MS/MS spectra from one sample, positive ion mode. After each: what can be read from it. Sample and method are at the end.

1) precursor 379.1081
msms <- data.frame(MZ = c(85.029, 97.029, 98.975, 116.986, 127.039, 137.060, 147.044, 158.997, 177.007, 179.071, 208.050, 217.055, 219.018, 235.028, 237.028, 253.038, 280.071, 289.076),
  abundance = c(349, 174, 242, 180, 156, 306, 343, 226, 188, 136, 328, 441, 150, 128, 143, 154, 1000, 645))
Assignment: Likely calcium adduct ion: CaC14H26NO6Cl+. (p = 0.52). It comes off at 80 s.

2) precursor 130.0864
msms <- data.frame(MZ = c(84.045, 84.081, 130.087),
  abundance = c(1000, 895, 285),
  ion = c("C4H6NO+ (loss of C2H6O)", "C5H10N+ (loss of CH2O2)", "C6H12NO2+ (precursor)"))
Assignment: Tentatively Pipecolic acid, O=C(O)C1CCCCN1 (C6H11NO2, [M+H]+). Class: Carboxylic acids and derivatives. (p = 0.70). It comes off at 81 s.
Possible structures for C6H11NO2 [M+H]+ (probability): Pipecolic acid, O=C(O)C1CCCCN1 70% | other 30%

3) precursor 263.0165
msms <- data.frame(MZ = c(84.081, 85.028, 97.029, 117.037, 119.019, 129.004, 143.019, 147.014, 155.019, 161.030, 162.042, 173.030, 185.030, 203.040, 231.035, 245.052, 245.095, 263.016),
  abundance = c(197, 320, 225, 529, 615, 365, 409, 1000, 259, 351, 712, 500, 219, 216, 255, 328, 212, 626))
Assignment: By mass alone: 97.029 C5H5O2+, 85.028 C4H5O2+. It comes off at 81 s.

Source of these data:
Species named by the depositors: Solanum lycopersicum
Acquired on: Q Exactive
Extract: methanol-water (1:1)
Method: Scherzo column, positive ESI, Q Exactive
Data set: Tomato Endophyte Positive Mode
